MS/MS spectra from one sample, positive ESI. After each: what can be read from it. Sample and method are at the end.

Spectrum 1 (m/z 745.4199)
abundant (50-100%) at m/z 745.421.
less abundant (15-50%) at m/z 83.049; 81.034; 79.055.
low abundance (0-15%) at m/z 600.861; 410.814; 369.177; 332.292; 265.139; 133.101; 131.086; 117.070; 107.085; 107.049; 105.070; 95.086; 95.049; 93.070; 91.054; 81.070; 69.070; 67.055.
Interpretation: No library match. No formula scored well. Small ions: 133.101 C10H13+, 131.086 C10H11+, 117.070 C9H9+, 107.085 C8H11+, 107.049 C7H7O+, 105.070 C8H9+, 95.086 C7H11+, 95.049 C6H7O+, 93.070 C7H9+, 91.054 C7H7+, 83.049 C5H7O+, 81.070 C6H9+, 81.034 C5H5O+, 79.055 C6H7+, 69.070 C5H9+, 67.055 C5H7+. Commonly read as 91.054 (benzyl or tropylium), though other structures fit. It comes off at 3.0 min.

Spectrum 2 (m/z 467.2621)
abundant (50-100%) at m/z 467.264 [C23H40NaO8+ precursor].
less abundant (15-50%) at m/z 351.178 [C17H28NaO6+].
low abundance (0-15%) at m/z 449.252 [C23H38NaO7+]; 409.220 [C20H34NaO7+]; 407.245 [C23H35O6+]; 367.212 [C20H31O6+]; 335.184 [C17H28NaO5+]; 325.162 [C15H26NaO6+]; 309.168 [C15H26NaO5+]; 309.133; 307.153 [C15H24NaO5+]; 267.158 [C13H24NaO4+]; 265.143; 251.125 [C12H20NaO4+]; 251.090; 211.093 [C9H16NaO4+]; 207.101; 205.123 [C13H17O2+]; 165.090; 123.042 [C5H8NaO2+]; 89.060 [C4H9O2+]; 71.050 [C4H7O+].
Interpretation: C23H40NaO8+; most likely C23H40O8 as [M+Na]+. No structure assigned. It comes off at 3.3 min.

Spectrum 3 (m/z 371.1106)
abundant (50-100%) at m/z 371.111 [C18H20NaO7+ precursor].
less abundant (15-50%) at m/z 233.079 [C11H14NaO4+].
low abundance (0-15%) at m/z 219.101 [C13H15O3+]; 219.067; 196.169; 193.048 [C8H10NaO4+]; 163.113 [C11H15O+]; 143.010 [C7H4NaO2+]; 133.086 [C6H13O3+]; 132.013; 125.060 [C7H9O2+]; 109.101 [C8H13+]; 109.063 [C5H10NaO+]; 105.070 [C8H9+]; 95.085 [C7H11+]; 93.070 [C7H9+]; 89.060 [C4H9O2+]; 67.889; 67.055 [C5H7+].
Interpretation: Tentative composition C18H20NaO7+. It comes off at 3.3 min.

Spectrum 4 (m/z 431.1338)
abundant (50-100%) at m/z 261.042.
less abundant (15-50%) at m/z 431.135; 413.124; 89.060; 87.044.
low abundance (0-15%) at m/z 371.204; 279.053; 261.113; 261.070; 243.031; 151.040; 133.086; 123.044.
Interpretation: The ion is C22H23O9+. This scan alone may not settle the call. Some main peaks are unassigned, so the spectrum may be mixed. It comes off at 2.9 min.

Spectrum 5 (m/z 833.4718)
abundant (50-100%) at m/z 833.473 [C36H74NaO19+ precursor].
less abundant (15-50%) at m/z 81.034 [C5H5O+].
low abundance (0-15%) at m/z 655.527; 377.725; 229.156; 149.095 [C10H13O+]; 107.049 [C7H7O+]; 105.070 [C8H9+]; 97.065 [C6H9O+]; 83.050 [C5H7O+]; 81.070 [C6H9+]; 79.055 [C6H7+]; 67.055 [C5H7+]; 54.935; 50.939.
Interpretation: Tentatively OCCOCCOCCOCCOCCOCCOCCOCCOCCOCCOCCOCCOCCOCCOCCOCCOCCOCCO (C36H74O19, [M+Na]+). Likely class: Organooxygen compounds. This ion alone may not settle the call. It comes off at 3.0 min.

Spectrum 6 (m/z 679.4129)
abundant (50-100%) at m/z 89.060 [C4H9O2+].
less abundant (15-50%) at m/z 133.086 [C6H13O3+]; 87.044 [C4H7O2+]; 81.034 [C5H5O+].
low abundance (0-15%) at m/z 343.059; 177.113 [C8H17O4+]; 133.065 [C9H9O+]; 131.086 [C10H11+]; 117.069 [C9H9+]; 107.049 [C7H7O+]; 105.070 [C8H9+]; 97.065 [C6H9O+]; 95.086 [C7H11+]; 95.049 [C6H7O+]; 93.070 [C7H9+]; 91.055 [C7H7+]; 83.050 [C5H7O+]; 81.070 [C6H9+]; 79.055 [C6H7+].
Interpretation: Tentatively HO-PEG15-OH, OCCOCCOCCOCCOCCOCCOCCOCCOCCOCCOCCOCCOCCOCCOCCO (C30H62O16, [M+H]+). It comes off at 2.9 min.
Candidates for C30H62O16 [M+H]+, with the chance of each: HO-PEG15-OH, OCCOCCOCCOCCOCCOCCOCCOCCOCCOCCOCCOCCOCCOCCOCCO, p=56% | none of these, p=44%

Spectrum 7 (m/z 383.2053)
abundant (50-100%) at m/z 383.204 [C18H32NaO7+ precursor].
less abundant (15-50%) at m/z 267.121 [C12H20NaO5+]; 123.042 [C5H8NaO2+].
low abundance (0-15%) at m/z 365.194 [C18H30NaO6+]; 362.085; 325.162 [C15H26NaO6+]; 323.219; 311.755; 309.132; 253.995; 207.100 [C10H16NaO3+]; 195.099 [C9H16NaO3+]; 167.068 [C7H12NaO3+]; 153.091 [C9H13O2+]; 139.076 [C8H11O2+]; 135.080 [C9H11O+]; 123.080 [C8H11O+]; 121.065 [C8H9O+]; 99.044 [C5H7O2+]; 93.070 [C7H9+]; 89.060 [C4H9O2+]; 80.023.
Interpretation: C18H32NaO7+; most likely C18H32O7 as [M+Na]+. No structure assigned. This scan alone may not settle the call. It comes off at 3.2 min.

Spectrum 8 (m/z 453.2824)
abundant (50-100%) at m/z 453.282 [C23H42NaO7+ precursor].
low abundance (0-15%) at m/z 447.345; 435.680; 435.276; 435.230; 421.014; 395.286; 395.240 [C20H36NaO6+]; 393.228; 361.670; 361.209; 270.868; 251.126 [C12H20NaO4+]; 209.079 [C9H14NaO4+]; 181.049; 133.086 [C6H13O3+]; 131.086 [C10H11+]; 89.060 [C4H9O2+]; 87.044 [C4H7O2+]; 80.055; 73.029 [C3H5O2+]; 72.081.
Interpretation: Tentative composition C23H42NaO7+. This spectrum alone may not be enough to confirm it. It comes off at 3.0 min.

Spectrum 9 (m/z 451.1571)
abundant (50-100%) at m/z 451.158 [C20H28NaO10+ precursor]; 137.060 [C8H9O2+].
low abundance (0-15%) at m/z 433.220; 425.262; 416.145; 393.227; 391.209; 379.088; 285.113 [C17H17O4+]; 167.071 [C9H11O3+]; 114.106; 91.906.
Interpretation: Tentative composition C20H28NaO10+. This scan alone may not settle the call. It comes off at 2.9 min.

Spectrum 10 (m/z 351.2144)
abundant (50-100%) at m/z 351.215 [C18H32NaO5+ precursor].
low abundance (0-15%) at m/z 333.206; 333.168; 315.196; 293.174; 291.181; 251.126 [C12H20NaO4+]; 223.132 [C11H20NaO3+]; 209.117 [C12H17O3+]; 195.102 [C11H15O3+]; 189.128 [C13H17O+]; 183.102 [C10H15O3+]; 165.092 [C10H13O2+]; 153.091 [C9H13O2+]; 149.096 [C10H13O+]; 125.096 [C8H13O+]; 125.060 [C7H9O2+]; 111.081 [C7H11O+]; 109.065 [C7H9O+]; 99.044 [C5H7O2+]; 95.086 [C7H11+]; 89.060.
Interpretation: C18H32NaO5+; most likely C18H32O5 as [M+Na]+. No structure assigned. This scan alone may not settle the call. It comes off at 2.9 min.

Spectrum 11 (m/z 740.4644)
abundant (50-100%) at m/z 133.086 [C6H13O3+ from *CCOCCOCCO]; 89.060 [C4H9O2+ from *CCOCCO].
less abundant (15-50%) at m/z 87.044 [C4H7O2+].
low abundance (0-15%) at m/z 177.112 [C8H17O4+ from *CCOCCOCCOCCO]; 131.070 [C6H11O3+]; 81.034 [C5H5O+].
Interpretation: [M+NH4]+ of C32H66O17, probably HO-PEG16-OH, OCCOCCOCCOCCOCCOCCOCCOCCOCCOCCOCCOCCOCCOCCOCCOCCO. Likely class: Organooxygen compounds. It comes off at 3.0 min.
Candidates for C32H66O17 [M+NH4]+, with the chance of each: HO-PEG16-OH, OCCOCCOCCOCCOCCOCCOCCOCCOCCOCCOCCOCCOCCOCCOCCOCCO, p=83% | none of these, p=17%

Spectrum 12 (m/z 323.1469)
abundant (50-100%) at m/z 323.147 [C15H24NaO6+ precursor]; 123.042 [C5H8NaO2+].
less abundant (15-50%) at m/z 223.094 [C10H16NaO4+]; 101.060 [C5H9O2+].
low abundance (0-15%) at m/z 305.174; 305.138; 263.127 [C13H20NaO4+]; 189.055; 153.091 [C9H13O2+]; 149.096 [C10H13O+]; 135.080 [C9H11O+]; 123.081 [C8H11O+]; 111.080 [C7H11O+]; 109.065 [C7H9O+]; 99.044 [C5H7O2+]; 95.086 [C7H11+]; 95.049 [C6H7O+]; 85.065 [C5H9O+]; 83.049 [C5H7O+]; 80.023; 71.050 [C4H7O+]; 55.055 [C4H7+].
Interpretation: C15H24NaO6+; most likely C15H24O6 as [M+Na]+. No structure assigned. It comes off at 2.9 min.

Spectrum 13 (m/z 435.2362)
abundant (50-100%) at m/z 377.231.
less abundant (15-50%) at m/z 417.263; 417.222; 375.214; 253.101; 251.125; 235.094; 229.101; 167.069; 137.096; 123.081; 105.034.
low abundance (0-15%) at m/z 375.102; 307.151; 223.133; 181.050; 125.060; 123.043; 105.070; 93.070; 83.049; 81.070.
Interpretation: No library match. No formula scored well. Precursor loses C2H4O2 to 375.214. Small ions: 137.096 C9H13O+, 125.060 C7H9O2+, 123.081 C8H11O+, 105.070 C8H9+, 93.070 C7H9+, 83.049 C5H7O+, 81.070 C6H9+. It comes off at 3.3 min.

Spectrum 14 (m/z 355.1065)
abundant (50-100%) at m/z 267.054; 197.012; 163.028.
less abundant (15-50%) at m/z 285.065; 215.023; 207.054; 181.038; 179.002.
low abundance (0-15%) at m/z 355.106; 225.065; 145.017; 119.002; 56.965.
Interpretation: Reads as metal adduct ion. It comes off at 3.1 min.

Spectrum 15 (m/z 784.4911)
abundant (50-100%) at m/z 133.086 [C6H13O3+ from *CCOCCOCCO]; 89.060 [C4H9O2+ from *CCOCCO].
less abundant (15-50%) at m/z 87.044 [C4H7O2+].
low abundance (0-15%) at m/z 177.113 [C8H17O4+ from *CCOCCOCCOCCO]; 131.070 [C6H11O3+]; 81.034 [C5H5O+].
Interpretation: [M+NH4]+ of C34H70O18, probably HO-PEG17-OH, OCCOCCOCCOCCOCCOCCOCCOCCOCCOCCOCCOCCOCCOCCOCCOCCOCCO. Likely class: Organooxygen compounds. It comes off at 3.0 min.
Candidates for C34H70O18 [M+NH4]+, with the chance of each: HO-PEG17-OH, OCCOCCOCCOCCOCCOCCOCCOCCOCCOCCOCCOCCOCCOCCOCCOCCOCCO, p=86% | none of these, p=14%

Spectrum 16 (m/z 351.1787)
abundant (50-100%) at m/z 351.178 [C17H28NaO6+ precursor].
low abundance (0-15%) at m/z 333.206; 333.168 [C17H26NaO5+]; 333.130; 293.173 [C15H26NaO4+]; 291.181 [C14H27O6+]; 251.126 [C12H20NaO4+]; 223.131 [C11H20NaO3+]; 209.079 [C9H14NaO4+]; 195.101; 165.090 [C10H13O2+]; 151.036 [C6H8NaO3+]; 149.097 [C10H13O+]; 125.096 [C8H13O+]; 113.096 [C7H13O+]; 111.080 [C7H11O+]; 109.065 [C7H9O+]; 99.044 [C5H7O2+]; 95.085 [C7H11+]; 89.060 [C4H9O2+]; 85.065 [C5H9O+]; 69.034 [C4H5O+].
Interpretation: Tentative composition C17H28NaO6+. It comes off at 3.0 min.

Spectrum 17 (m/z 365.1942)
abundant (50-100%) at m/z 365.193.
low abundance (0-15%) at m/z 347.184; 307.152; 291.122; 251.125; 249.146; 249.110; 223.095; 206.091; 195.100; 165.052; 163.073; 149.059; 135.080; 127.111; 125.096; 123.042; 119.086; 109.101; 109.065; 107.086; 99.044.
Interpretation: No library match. No formula scored well. Precursor loses H2O to 347.184. Small ions: 135.080 C9H11O+, 125.096 C8H13O+, 119.086 C9H11+, 109.101 C8H13+, 109.065 C7H9O+, 107.086 C8H11+, 99.044 C5H7O2+. It comes off at 3.3 min.

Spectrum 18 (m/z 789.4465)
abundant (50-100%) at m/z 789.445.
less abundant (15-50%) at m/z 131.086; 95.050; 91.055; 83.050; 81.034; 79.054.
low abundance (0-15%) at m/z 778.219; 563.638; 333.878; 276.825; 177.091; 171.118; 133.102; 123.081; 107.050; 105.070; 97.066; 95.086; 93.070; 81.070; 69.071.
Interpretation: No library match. No formula scored well. Small ions: 131.086 C10H11+, 107.050 C7H7O+, 105.070 C8H9+, 95.086 C7H11+, 95.050 C6H7O+, 93.070 C7H9+, 91.055 C7H7+, 83.050 C5H7O+, 81.070 C6H9+, 81.034 C5H5O+, 79.054 C6H7+. Commonly read as 91.055 (benzyl or tropylium), though other structures fit. It comes off at 3.0 min.

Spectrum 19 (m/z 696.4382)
abundant (50-100%) at m/z 133.086 [C6H13O3+ from *CCOCCOCCO]; 89.060 [C4H9O2+ from *CCOCCO].
less abundant (15-50%) at m/z 87.044 [C4H7O2+].
low abundance (0-15%) at m/z 177.112 [C8H17O4+ from *CCOCCOCCOCCO]; 131.070 [C6H11O3+].
Interpretation: [M+NH4]+ of C30H62O16, probably HO-PEG15-OH, OCCOCCOCCOCCOCCOCCOCCOCCOCCOCCOCCOCCOCCOCCOCCO. Likely class: Organooxygen compounds. It comes off at 2.9 min.
Candidates for C30H62O16 [M+NH4]+, with the chance of each: HO-PEG15-OH, OCCOCCOCCOCCOCCOCCOCCOCCOCCOCCOCCOCCOCCOCCOCCO, p=89% | none of these, p=11%

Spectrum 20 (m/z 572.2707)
abundant (50-100%) at m/z 167.071 [C9H11O3+].
less abundant (15-50%) at m/z 405.191 [C22H29O7+]; 355.154; 193.086 [C11H13O3+]; 163.076 [C10H11O2+].
low abundance (0-15%) at m/z 387.179; 323.128; 237.112 [C13H17O4+]; 233.118 [C14H17O3+]; 181.086 [C10H13O3+]; 179.070 [C10H11O3+]; 177.091 [C11H13O2+]; 161.059 [C10H9O2+].
Interpretation: [M+NH4]+ of C27H38O12; a weak lead is Ssioriside, COc1cc(CC(CO)C(COC2OCC(O)C(O)C2O)Cc2cc(OC)c(O)c(OC)c2)cc(OC)c1O or something close to it. Likely class: Lignan glycosides. It comes off at 2.9 min.
Candidates for C27H38O12 [M+NH4]+, with the chance of each: Ssioriside, COc1cc(CC(CO)C(COC2OCC(O)C(O)C2O)Cc2cc(OC)c(O)c(OC)c2)cc(OC)c1O, p=69% | none of these, p=31%

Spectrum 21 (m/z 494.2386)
abundant (50-100%) at m/z 297.149 [C19H21O3+]; 279.138.
less abundant (15-50%) at m/z 237.091 [C16H13O2+]; 223.076 [C15H11O2+]; 99.081 [C6H11O+].
low abundance (0-15%) at m/z 261.128 [C19H17O+]; 251.107 [C17H15O2+]; 225.091 [C15H13O2+]; 213.091 [C14H13O2+]; 211.075 [C14H11O2+]; 199.076 [C13H11O2+]; 85.029 [C4H5O2+].
Interpretation: [M+NH4]+ of C25H32O9; a weak lead is OCC1OC(OC2CCc3ccc(O)c(c3)-c3cc(ccc3O)CCC(O)C2)C(O)C(O)C1O or something close to it. It comes off at 3.1 min.
Candidates for C25H32O9 [M+NH4]+, with the chance of each: OCC1OC(OC2CCc3ccc(O)c(c3)-c3cc(ccc3O)CCC(O)C2)C(O)C(O)C1O, p=26% | none of these, p=74%

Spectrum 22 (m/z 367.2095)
abundant (50-100%) at m/z 367.210 [C18H32NaO6+ precursor]; 251.126 [C12H20NaO4+].
less abundant (15-50%) at m/z 309.167 [C15H26NaO5+].
low abundance (0-15%) at m/z 349.199 [C18H30NaO5+]; 293.136 [C14H22NaO5+]; 291.157 [C15H24NaO4+]; 265.141 [C13H22NaO4+]; 233.115 [C12H18NaO3+]; 195.100 [C9H16NaO3+]; 167.068 [C7H12NaO3+].
Interpretation: C18H32NaO6+; most likely C18H32O6 as [M+Na]+. No structure assigned. It comes off at 3.1 min.

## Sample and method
Species: Homo sapiens
Instrument: Q Exactive
Run details: material: saliva swab; time: day 35; method: C18 reverse phase, positive ESI, Q Exactive; treatment: bacteriophage therapy with antibiotics; clinical group: Staphylococcus aureus device infection; extract: methanol-water (4:1)
Data set: Bacteriophage
MassIVE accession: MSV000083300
